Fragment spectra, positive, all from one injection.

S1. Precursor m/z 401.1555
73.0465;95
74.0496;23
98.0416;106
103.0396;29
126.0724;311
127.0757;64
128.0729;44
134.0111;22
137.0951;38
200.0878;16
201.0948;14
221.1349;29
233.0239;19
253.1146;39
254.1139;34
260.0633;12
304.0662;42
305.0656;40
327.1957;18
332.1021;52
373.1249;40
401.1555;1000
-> Losses from the precursor: C2H4 to 373.1249. Fragments with one fitting formula: 103.0396 C4H7O3+. Retention 359 s.

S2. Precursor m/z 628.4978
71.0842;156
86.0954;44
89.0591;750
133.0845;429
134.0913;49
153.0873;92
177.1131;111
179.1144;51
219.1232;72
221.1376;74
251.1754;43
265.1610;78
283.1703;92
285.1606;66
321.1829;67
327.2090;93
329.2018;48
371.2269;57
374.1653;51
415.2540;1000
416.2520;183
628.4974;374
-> Ion formula probably C32H70NO10+. Confidence 0.58. Retention 360 s.
Peak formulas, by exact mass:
- m/z 89.0591 C4H9O2+
- m/z 219.1232 C10H19O5+
- m/z 221.1376 C10H21O5+
- m/z 283.1703 C19H23O2+
- m/z 371.2269 C16H35O9+
- m/z 415.2540 C18H39O10+
- m/z 628.4974 C32H70NO10+ precursor
Candidates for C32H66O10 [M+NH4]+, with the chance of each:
- CCCCCCCCCCCCCCOCCOCCOCCOCCOCCOCCOCCOCCOCCO 29%
- other 71%

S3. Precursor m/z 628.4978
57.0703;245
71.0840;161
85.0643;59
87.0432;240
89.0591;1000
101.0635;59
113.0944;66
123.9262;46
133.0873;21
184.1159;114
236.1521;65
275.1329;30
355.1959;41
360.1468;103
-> Ion C32H70NO10+, likely [M+NH4]+ of C32H66O10; structure open. This scan alone may not settle the call. Confidence 0.77. Retention 360 s.
Peak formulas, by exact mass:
- m/z 57.0703 C4H9+
- m/z 85.0643 C5H9O+
- m/z 87.0432 C4H7O2+
- m/z 89.0591 C4H9O2+
Candidates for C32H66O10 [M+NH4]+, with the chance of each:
- CCCCCCCCCCCCCCOCCOCCOCCOCCOCCOCCOCCOCCOCCO 30%
- CCCCCCCOCCOCCOCCOCCOCCOCCOCCOCCOCCOCCCCCCC 10%
- CCCCCCCCCCCCOCCCCOCCOCCOCCOCCOCCOCCOCCOCCO 5%
- CCCCCCCCCCCCOCC(CC)OCCOCCOCCOCCOCCOCCOCCOCCO 4%
- other 51%

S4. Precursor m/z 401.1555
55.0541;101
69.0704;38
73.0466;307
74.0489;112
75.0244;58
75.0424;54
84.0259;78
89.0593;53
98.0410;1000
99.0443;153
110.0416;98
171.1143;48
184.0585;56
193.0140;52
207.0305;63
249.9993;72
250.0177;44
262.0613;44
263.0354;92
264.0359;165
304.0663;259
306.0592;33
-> Fragments with one fitting formula: 89.0593 C4H9O2+, 55.0541 C4H7+. Retention 364 s.

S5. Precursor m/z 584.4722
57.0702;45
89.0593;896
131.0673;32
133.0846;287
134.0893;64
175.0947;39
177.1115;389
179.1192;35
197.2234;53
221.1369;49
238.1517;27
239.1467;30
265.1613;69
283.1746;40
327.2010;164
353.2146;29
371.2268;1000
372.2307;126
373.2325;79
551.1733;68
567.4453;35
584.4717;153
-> Ion C30H66NO9+, likely [M+NH4]+ of C30H62O9; structure open. Confidence 0.78. Retention 365 s.
Peak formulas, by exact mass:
- m/z 57.0702 C4H9+
- m/z 89.0593 C4H9O2+
- m/z 177.1115 C8H17O4+
- m/z 221.1369 C10H21O5+
- m/z 327.2010 C14H31O8+
- m/z 371.2268 C16H35O9+
- m/z 584.4717 C30H66NO9+ precursor
Candidates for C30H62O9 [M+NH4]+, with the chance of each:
- CCCCCCCCCCCCCCOCCOCCOCCOCCOCCOCCOCCOCCO 43%
- CCCCCCCCCCCCC(C)OCCOCCOCCOCCOCCOCCOCCOCCO (in silico) 5%
- other 52%

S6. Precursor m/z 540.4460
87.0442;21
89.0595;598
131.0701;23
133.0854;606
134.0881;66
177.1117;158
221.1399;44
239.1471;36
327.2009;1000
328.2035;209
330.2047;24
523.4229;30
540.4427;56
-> Tentatively CCCCCCCCCCCCCCOCCOCCOCCOCCOCCOCCOCCO or a related isomer (C28H58O8, [M+NH4]+). Confidence 0.59. Retention 366 s.
Peak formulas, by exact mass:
- m/z 327.2009 C14H31O8+
- m/z 540.4427 C28H62NO8+ precursor
Candidates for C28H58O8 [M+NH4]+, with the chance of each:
- CCCCCCCCCCCCCCOCCOCCOCCOCCOCCOCCOCCO 59%
- other 41%

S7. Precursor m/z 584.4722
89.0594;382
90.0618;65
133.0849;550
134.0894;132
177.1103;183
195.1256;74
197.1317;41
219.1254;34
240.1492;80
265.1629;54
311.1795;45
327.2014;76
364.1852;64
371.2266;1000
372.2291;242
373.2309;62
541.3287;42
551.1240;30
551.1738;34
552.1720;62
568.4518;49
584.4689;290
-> Tentatively CCCCCCCCCCCCCCOCCOCCOCCOCCOCCOCCOCCOCCO or a related isomer (C30H62O9, [M+NH4]+). This scan alone may not settle the call. Confidence 0.55. Retention 368 s.
Peak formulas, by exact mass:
- m/z 89.0594 C4H9O2+
- m/z 133.0849 C6H13O3+
- m/z 197.1317 C15H17+
- m/z 265.1629 C12H25O6+
- m/z 327.2014 C14H31O8+
- m/z 371.2266 C16H35O9+
- m/z 584.4689 C30H66NO9+ precursor
Candidates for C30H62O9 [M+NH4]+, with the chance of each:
- CCCCCCCCCCCCCCOCCOCCOCCOCCOCCOCCOCCOCCO 55%
- other 45%

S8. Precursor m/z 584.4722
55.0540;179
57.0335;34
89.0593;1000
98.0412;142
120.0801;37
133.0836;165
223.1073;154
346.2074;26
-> Tentatively CCCCCCCCCCCCCCOCCOCCOCCOCCOCCOCCOCCOCCO or a related isomer (C30H62O9, [M+NH4]+). Confidence 0.50. Retention 368 s.
Peak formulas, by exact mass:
- m/z 55.0540 C4H7+
- m/z 89.0593 C4H9O2+
Candidates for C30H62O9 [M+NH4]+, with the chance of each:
- CCCCCCCCCCCCCCOCCOCCOCCOCCOCCOCCOCCOCCO 42%
- CCCCCCCCOCCOCCOCCOCCOCCOCCOCCOCCOCCCCCC 5%
- CCCCCCCOCCOCCOCCOCCOCCOCCOCCOCCOCCCCCCC 5%
- other 48%

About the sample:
Source: Tunicata
Instrument: 6545 Q-TOF LC/MS
Preparation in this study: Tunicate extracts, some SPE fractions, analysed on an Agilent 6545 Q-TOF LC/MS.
Material: tunicate
Method: Agilent 6545 Q-TOF LC/MS
Project: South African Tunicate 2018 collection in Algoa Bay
